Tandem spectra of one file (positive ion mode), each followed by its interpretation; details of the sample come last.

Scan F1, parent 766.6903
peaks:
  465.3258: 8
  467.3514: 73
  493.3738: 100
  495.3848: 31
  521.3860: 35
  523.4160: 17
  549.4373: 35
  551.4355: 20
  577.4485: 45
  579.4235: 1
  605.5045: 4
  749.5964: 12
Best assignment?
Tentative composition C47H92NO6+. This scan alone may not settle the call. Some main peaks are unassigned, so the spectrum may be mixed. It comes off at 1600 s.

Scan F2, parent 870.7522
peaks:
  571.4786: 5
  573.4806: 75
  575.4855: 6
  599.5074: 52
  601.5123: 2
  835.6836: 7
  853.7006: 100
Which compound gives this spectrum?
Ion formula C55H100NO6+; adduct and structure open. It comes off at 1602 s.

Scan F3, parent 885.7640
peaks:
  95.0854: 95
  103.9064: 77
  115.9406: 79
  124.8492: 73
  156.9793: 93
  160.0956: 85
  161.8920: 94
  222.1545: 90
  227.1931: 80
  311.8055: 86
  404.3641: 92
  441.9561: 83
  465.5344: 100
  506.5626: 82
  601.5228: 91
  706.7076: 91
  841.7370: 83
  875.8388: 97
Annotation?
Tentative composition C55H101N2O6+. This ion alone may not settle the call. It comes off at 1605 s.

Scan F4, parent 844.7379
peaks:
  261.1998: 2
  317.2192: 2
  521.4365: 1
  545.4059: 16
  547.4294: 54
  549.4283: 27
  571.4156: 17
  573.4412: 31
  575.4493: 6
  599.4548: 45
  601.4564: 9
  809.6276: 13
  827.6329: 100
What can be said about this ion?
Ion formula C53H98NO6+; adduct and structure open. This scan alone may not settle the call. Some main peaks are unassigned, so the spectrum may be mixed. It comes off at 1606 s.

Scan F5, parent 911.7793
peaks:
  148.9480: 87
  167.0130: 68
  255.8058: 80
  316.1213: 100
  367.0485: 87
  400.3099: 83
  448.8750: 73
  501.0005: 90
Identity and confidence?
Tentative composition C57H103N2O6+. This ion alone may not settle the call. It comes off at 1606 s.

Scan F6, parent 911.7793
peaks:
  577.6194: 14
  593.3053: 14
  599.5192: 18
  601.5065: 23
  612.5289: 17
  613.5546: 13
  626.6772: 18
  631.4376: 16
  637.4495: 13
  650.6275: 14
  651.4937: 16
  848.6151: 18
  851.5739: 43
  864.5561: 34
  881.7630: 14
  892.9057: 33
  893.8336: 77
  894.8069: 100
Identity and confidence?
Ion formula C57H103N2O6+; adduct and structure open. This ion alone may not settle the call. It comes off at 1607 s.

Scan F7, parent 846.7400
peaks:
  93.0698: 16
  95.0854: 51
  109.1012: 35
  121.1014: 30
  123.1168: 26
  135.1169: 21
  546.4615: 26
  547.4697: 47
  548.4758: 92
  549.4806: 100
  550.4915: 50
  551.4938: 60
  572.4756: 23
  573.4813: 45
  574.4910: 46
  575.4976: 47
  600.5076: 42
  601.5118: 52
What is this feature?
Tentative composition C53H98NO6+. What was isolated is the M+2 isotope of that ion. It comes off at 1608 s.

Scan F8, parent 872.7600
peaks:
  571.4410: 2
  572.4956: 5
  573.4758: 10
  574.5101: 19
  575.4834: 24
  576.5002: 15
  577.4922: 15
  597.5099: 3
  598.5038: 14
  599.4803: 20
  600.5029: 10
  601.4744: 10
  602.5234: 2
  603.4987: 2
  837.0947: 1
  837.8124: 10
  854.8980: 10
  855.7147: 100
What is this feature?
Ion formula C55H100NO6+; adduct and structure open. What was isolated is the M+2 isotope of that ion. It comes off at 1611 s.

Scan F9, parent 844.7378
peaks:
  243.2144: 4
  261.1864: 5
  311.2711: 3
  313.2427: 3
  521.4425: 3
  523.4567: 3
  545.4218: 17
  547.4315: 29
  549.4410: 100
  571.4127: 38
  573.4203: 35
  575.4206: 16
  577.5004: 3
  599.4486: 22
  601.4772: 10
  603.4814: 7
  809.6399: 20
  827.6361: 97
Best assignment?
Ion formula C53H98NO6+; adduct and structure open. This scan alone may not settle the call. Some main peaks are unassigned, so the spectrum may be mixed. It comes off at 1614 s.

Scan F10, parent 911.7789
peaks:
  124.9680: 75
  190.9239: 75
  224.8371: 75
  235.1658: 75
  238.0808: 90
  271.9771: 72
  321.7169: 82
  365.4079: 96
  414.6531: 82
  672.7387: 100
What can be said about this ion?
Tentative composition C57H103N2O6+. This ion alone may not settle the call. It comes off at 1615 s.

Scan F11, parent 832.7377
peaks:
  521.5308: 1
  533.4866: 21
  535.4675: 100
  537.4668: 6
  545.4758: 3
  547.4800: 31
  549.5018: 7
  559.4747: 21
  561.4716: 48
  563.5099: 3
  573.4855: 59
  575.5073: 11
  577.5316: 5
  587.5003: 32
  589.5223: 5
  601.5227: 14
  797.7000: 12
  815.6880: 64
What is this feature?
Ion formula C52H98NO6+; adduct and structure open. It comes off at 1615 s.

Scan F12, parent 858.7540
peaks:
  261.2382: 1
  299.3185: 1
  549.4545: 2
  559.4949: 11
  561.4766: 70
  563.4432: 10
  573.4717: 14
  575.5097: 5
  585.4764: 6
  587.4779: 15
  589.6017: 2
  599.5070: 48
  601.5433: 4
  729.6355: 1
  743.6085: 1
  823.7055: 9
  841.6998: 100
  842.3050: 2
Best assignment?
Ion formula C54H100NO6+; adduct and structure open. This scan alone may not settle the call. It comes off at 1619 s.

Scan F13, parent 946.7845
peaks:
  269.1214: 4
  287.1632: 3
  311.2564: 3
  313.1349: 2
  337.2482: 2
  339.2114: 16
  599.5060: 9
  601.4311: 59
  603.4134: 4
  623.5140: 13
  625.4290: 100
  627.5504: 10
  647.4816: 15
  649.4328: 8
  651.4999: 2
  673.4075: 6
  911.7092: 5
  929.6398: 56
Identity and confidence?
Tentative composition C61H104NO6+. It comes off at 1621 s.

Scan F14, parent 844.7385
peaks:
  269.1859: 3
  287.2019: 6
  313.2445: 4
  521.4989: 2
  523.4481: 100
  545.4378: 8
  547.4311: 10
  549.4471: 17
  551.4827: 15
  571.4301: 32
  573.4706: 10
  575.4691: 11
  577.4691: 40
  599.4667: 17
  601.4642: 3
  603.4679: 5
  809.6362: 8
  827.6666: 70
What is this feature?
Tentative composition C53H98NO6+. Some main peaks are unassigned, so the spectrum may be mixed. It comes off at 1623 s.

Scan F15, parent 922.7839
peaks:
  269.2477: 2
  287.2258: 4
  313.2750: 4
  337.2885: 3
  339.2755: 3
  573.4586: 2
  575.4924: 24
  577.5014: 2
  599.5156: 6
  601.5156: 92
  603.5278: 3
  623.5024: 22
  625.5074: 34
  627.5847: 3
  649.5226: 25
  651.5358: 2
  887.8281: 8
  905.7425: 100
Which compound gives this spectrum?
Tentative composition C59H104NO6+. It comes off at 1625 s.

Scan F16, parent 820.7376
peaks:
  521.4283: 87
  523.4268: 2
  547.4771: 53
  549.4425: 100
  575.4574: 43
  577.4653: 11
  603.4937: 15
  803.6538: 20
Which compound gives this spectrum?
Ion formula C51H98NO6+; adduct and structure open. This scan alone may not settle the call. It comes off at 1625 s.

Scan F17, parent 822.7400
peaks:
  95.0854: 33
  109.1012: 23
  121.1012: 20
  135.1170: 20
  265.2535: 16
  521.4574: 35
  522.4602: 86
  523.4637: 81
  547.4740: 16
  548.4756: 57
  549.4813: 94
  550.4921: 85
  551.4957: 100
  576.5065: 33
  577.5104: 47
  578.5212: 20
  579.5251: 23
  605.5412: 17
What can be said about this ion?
Low-mass fragments fit 135.1170 C10H15+, 121.1012 C9H13+, 109.1012 C8H13+, 95.0854 C7H11+. Formula: undetermined. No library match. It comes off at 1626 s.

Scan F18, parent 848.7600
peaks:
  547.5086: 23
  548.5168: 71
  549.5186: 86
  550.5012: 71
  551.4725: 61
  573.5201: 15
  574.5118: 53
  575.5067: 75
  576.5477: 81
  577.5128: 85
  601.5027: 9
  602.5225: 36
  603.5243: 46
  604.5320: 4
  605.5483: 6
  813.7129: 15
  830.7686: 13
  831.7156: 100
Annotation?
Ion formula C53H100NO6+; adduct and structure open. What was isolated is the M+2 isotope of that ion. It comes off at 1628 s.

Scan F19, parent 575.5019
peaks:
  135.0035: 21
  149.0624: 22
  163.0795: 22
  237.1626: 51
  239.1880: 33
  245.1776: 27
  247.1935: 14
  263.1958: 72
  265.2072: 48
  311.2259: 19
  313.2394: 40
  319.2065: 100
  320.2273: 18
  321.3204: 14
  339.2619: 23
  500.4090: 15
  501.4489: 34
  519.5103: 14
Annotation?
Ion formula C37H67O4+; adduct and structure open. This scan alone may not settle the call. Some main peaks are unassigned, so the spectrum may be mixed. It comes off at 1631 s.

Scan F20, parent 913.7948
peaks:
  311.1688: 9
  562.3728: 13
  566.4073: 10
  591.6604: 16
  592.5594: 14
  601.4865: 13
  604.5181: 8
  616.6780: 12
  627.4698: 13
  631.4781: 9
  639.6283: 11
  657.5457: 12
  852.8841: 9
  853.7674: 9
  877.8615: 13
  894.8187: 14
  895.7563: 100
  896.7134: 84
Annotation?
Tentative composition C57H105N2O6+. This ion alone may not settle the call. It comes off at 1632 s.

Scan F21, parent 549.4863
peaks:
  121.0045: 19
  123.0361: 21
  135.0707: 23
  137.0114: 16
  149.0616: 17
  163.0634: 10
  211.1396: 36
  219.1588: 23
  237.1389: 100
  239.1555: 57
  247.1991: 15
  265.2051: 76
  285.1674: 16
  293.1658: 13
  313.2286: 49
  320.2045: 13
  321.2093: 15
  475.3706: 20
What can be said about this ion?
Ion formula C35H65O4+; adduct and structure open. This scan alone may not settle the call. Some main peaks are unassigned, so the spectrum may be mixed. It comes off at 1634 s.

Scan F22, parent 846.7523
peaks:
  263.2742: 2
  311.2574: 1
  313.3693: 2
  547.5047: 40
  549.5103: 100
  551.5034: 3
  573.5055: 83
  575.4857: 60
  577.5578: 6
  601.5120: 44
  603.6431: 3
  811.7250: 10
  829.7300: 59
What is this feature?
Tentative composition C53H100NO6+. It comes off at 1635 s.

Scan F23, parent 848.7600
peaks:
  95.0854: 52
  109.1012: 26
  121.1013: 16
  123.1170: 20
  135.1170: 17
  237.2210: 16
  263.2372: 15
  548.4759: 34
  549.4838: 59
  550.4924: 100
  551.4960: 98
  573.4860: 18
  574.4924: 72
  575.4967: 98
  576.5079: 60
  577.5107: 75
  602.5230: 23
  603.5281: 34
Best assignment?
Ion formula C53H100NO6+; adduct and structure open. What was isolated is the M+2 isotope of that ion. It comes off at 1636 s.

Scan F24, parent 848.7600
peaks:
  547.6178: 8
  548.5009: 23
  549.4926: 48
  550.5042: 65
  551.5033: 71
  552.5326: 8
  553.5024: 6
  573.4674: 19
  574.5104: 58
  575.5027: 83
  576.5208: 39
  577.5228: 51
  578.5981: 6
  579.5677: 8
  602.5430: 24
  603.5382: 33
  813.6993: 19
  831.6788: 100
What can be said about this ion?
Ion formula C53H100NO6+; adduct and structure open. What was isolated is the M+2 isotope of that ion. It comes off at 1637 s.

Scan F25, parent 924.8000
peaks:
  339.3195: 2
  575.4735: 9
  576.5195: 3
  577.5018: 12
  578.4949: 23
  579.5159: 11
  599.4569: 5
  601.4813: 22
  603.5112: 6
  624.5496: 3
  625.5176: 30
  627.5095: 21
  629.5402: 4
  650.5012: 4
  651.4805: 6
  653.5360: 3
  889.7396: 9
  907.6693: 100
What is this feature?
Ion formula C59H106NO6+; adduct and structure open. Some main peaks are unassigned, so the spectrum may be mixed. It comes off at 1643 s.

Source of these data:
Mass spectrometer: LTQ Velos ETD
Run type: pooled QC
Method: LC-MS/MS lipidomics, positive mode
Dataset: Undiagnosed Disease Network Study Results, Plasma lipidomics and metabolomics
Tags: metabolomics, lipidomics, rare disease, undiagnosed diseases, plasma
